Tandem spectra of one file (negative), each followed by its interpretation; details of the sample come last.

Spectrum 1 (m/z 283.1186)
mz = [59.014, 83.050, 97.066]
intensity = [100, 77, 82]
annotation = ["C2H3O2-", "C5H7O-", "C6H9O-"]
Annotation?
The ion is C14H19O6-. This scan alone may not settle the call. The spectrum may be mixed. Retention 859 s. CE 30.

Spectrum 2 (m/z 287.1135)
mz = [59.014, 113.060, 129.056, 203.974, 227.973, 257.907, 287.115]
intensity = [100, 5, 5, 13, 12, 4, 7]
annotation = ["C2H3O2-", "C6H9O2-", "C6H9O3-", "", "", "", "C13H19O7- (precursor)"]
Identity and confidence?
Tentative composition C13H19O7-. The spectrum may be mixed. Retention 859 s. CE 30.

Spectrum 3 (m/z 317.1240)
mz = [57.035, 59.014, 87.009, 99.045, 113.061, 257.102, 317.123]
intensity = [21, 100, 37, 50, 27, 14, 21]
annotation = ["C3H5O-", "C2H3O2-", "C3H3O3-", "C5H7O2-", "C6H9O2-", "C12H17O6- loss of C2H4O2", "C14H21O8- (precursor)"]
Best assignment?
Tentative composition C14H21O8-. The spectrum may be mixed. Retention 859 s. CE 30.

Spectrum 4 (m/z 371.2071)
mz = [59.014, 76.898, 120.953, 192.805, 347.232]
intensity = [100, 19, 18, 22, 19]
annotation = ["C2H3O2-", "", "", "", ""]
Annotation?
Tentative composition C19H31O7-. The spectrum may be mixed. Retention 860 s. CE 30.

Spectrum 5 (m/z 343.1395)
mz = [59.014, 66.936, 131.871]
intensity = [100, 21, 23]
annotation = ["C2H3O2-", "", ""]
What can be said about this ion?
Tentative composition C16H23O8-. The spectrum may be mixed. Retention 860 s. CE 30.

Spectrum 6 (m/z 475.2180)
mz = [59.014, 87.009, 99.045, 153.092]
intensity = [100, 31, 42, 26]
annotation = ["C2H3O2-", "C3H3O3-", "C5H7O2-", "C9H13O2-"]
Annotation?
Tentative composition C22H35O11-. The spectrum may be mixed. Retention 860 s. CE 30.

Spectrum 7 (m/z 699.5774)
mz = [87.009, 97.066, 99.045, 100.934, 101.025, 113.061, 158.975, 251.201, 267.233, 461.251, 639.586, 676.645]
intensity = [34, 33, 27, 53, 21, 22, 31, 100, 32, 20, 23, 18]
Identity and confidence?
Reads as inorganic or metal-containing ion. This scan alone may not settle the call. Retention 860 s. CE 30.

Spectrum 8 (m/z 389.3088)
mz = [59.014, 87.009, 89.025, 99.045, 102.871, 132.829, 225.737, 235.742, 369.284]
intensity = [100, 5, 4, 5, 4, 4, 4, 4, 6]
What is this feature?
Tentative formulas, best first: C22H45O3S- 0.74. Top candidate: [M-H]- of C22H46O3S. If C22H45O3S-: assigned ions: 99.045 C5H7O2-, 89.025 C3H5O3-, 87.009 C3H3O3-, 59.014 C2H3O2-. The spectrum may be mixed. Retention 860 s. CE 30.

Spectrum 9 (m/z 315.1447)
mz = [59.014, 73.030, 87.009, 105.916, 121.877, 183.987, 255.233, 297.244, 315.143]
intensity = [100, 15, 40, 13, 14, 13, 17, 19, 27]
annotation = ["C2H3O2-", "C3H5O2-", "C3H3O3-", "", "", "", "", "", "C15H23O7- (precursor)"]
Best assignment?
Tentative composition C15H23O7-. This scan alone may not settle the call. Retention 860 s. CE 30.

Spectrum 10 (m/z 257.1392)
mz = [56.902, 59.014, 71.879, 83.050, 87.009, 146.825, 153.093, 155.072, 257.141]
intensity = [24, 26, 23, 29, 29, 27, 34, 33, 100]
annotation = ["", "C2H3O2-", "", "C5H7O-", "C3H3O3-", "", "", "C8H11O3-", "C13H21O5- (precursor)"]
Annotation?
The ion is C13H21O5-. This scan alone may not settle the call. The spectrum may be mixed. Retention 861 s. CE 30.

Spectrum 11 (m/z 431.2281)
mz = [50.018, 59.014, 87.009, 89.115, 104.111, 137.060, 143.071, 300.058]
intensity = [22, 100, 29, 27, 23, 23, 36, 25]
annotation = ["", "C2H3O2-", "C3H3O3-", "", "", "C8H9O2-", "C7H11O3-", ""]
Identity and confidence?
The ion is C21H35O9-. This scan alone may not settle the call. Retention 861 s. CE 30.

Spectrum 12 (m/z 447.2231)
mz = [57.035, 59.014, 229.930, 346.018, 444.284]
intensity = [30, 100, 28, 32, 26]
annotation = ["C3H5O-", "C2H3O2-", "", "", ""]
Best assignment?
Tentative composition C21H35O10-. Retention 861 s. CE 30.

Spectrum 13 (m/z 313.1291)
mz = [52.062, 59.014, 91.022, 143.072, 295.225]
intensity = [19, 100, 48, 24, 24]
annotation = ["", "C2H3O2-", "", "C7H11O3-", ""]
Identity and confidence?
Tentative composition C15H21O7-. This scan alone may not settle the call. The spectrum may be mixed. Retention 861 s. CE 30.

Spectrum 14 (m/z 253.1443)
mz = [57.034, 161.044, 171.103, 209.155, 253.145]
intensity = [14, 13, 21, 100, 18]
annotation = ["C3H5O-", "", "C9H15O3- loss of C5H6O", "C13H21O2- loss of CO2", "C14H21O4- (precursor)"]
Identity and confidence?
[M-H]- of C14H22O4; a weak lead is C=C1C(=O)OC(CCCCCCCC)C1C(=O)O or something close to it. The spectrum may be mixed. Retention 861 s. CE 30.
Chance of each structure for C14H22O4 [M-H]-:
C=C1C(=O)OC(CCCCCCCC)C1C(=O)O, p=0.21
other, p=0.79

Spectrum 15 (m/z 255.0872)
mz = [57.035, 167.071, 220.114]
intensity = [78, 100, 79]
annotation = ["C3H5O-", "C9H11O3- loss of C3H4O3", ""]
Annotation?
Tentative composition C12H15O6-. The spectrum may be mixed. Retention 861 s. CE 30.

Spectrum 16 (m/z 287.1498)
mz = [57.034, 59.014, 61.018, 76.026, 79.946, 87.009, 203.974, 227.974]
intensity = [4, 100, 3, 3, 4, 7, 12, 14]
annotation = ["C3H5O-", "C2H3O2-", "", "", "", "C3H3O3-", "", ""]
Which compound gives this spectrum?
Tentative composition C14H23O6-. The spectrum may be mixed. Retention 861 s. CE 30.

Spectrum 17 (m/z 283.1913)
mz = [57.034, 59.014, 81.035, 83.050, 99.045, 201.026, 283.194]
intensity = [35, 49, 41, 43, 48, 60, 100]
annotation = ["C3H5O-", "C2H3O2-", "C5H5O-", "C5H7O-", "C5H7O2-", "", "C16H27O4- (precursor)"]
Which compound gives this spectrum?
The ion is C16H27O4-. This scan alone may not settle the call. The spectrum may be mixed. Retention 861 s. CE 30.

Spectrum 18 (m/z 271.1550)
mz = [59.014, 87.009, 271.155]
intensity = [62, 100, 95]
annotation = ["C2H3O2-", "C3H3O3-", "C14H23O5- (precursor)"]
Best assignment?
Tentative composition C14H23O5-. The spectrum may be mixed. Retention 861 s. CE 30.

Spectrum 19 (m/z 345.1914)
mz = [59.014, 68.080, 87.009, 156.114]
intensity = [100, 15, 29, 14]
annotation = ["C2H3O2-", "", "C3H3O3-", ""]
Identity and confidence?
Tentative composition C17H29O7-. The spectrum may be mixed. Retention 861 s. CE 30.

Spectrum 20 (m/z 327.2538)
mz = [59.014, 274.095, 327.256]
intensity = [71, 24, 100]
annotation = ["C2H3O2-", "", "C19H35O4- (precursor)"]
Identity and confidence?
The ion is C19H35O4-. This scan alone may not settle the call. The spectrum may be mixed. Retention 861 s. CE 30.

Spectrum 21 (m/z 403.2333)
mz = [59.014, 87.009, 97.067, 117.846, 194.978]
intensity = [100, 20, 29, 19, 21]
annotation = ["C2H3O2-", "C3H3O3-", "C6H9O-", "", ""]
What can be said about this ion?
The ion is C20H35O8-. This scan alone may not settle the call. The spectrum may be mixed. Retention 861 s. CE 30.

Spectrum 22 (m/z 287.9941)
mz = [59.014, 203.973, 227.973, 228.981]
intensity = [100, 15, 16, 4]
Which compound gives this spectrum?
Tentative formulas, best first: C8H8N3O5P2- 0.55. Top candidate: [M-H]- of C8H9N3O5P2. If C8H8N3O5P2-: main product ions: 227.973 C6H4N3O3P2-, 203.973 C4H4N3O3P2-, 59.014 C2H3O2-. Precursor loses C2H4O2 to 227.973. Retention 862 s. CE 30.

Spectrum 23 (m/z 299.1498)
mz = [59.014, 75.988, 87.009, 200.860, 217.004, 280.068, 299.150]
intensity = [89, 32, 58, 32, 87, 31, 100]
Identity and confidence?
The ion is C15H23O6-. This scan alone may not settle the call. The spectrum may be mixed. Retention 862 s. CE 30.

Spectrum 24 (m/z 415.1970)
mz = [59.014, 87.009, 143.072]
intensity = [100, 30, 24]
annotation = ["C2H3O2-", "C3H3O3-", "C7H11O3-"]
What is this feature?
Tentative composition C20H31O9-. The spectrum may be mixed. Retention 862 s. CE 30.

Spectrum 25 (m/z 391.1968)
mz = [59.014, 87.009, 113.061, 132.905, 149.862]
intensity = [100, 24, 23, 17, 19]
annotation = ["C2H3O2-", "C3H3O3-", "C6H9O2-", "", ""]
What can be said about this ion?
Tentative composition C18H31O9-. Retention 862 s. CE 30.

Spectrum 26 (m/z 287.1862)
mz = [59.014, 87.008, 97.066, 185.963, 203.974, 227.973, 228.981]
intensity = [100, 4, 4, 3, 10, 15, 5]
annotation = ["C2H3O2-", "", "C6H9O-", "", "", "", ""]
Which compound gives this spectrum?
Tentative composition C15H27O5-. This ion alone may not settle the call. The spectrum may be mixed. Retention 862 s. CE 30.

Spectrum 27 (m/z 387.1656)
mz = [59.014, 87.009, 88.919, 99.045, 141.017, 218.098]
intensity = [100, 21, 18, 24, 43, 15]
annotation = ["C2H3O2-", "C3H3O3-", "", "C5H7O2-", "", ""]
What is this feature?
Tentative composition C18H27O9-. The spectrum may be mixed. Retention 862 s. CE 30.

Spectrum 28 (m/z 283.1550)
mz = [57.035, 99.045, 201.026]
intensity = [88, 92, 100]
annotation = ["C3H5O-", "C5H7O2-", ""]
What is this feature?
The ion is C15H23O5-. This scan alone may not settle the call. The spectrum may be mixed. Retention 863 s. CE 30.

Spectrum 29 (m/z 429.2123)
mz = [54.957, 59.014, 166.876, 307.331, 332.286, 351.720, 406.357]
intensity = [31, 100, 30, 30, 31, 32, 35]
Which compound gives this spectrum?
Tentative composition C21H33O9-. This scan alone may not settle the call. Much of the strong signal is not assigned to this ion. The spectrum may be mixed. Retention 863 s. CE 30.

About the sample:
Organism or sample type: Caenorhabditis elegans
Acquired on: Thermo Orbitrap ID-X Tribrid
Run details: time: day 1 adult; genotype: osm-8(dr170) mutant; material: whole worms (day 1 adults); medium: NGM plates with OP50, 51 mM NaCl; method: negative mode lipidomics, C18; chromatography: Reversed phase; Thermo Accucore Vanquish C18+ UHPLC (100 x 2.1mm, 1.5um)
Title: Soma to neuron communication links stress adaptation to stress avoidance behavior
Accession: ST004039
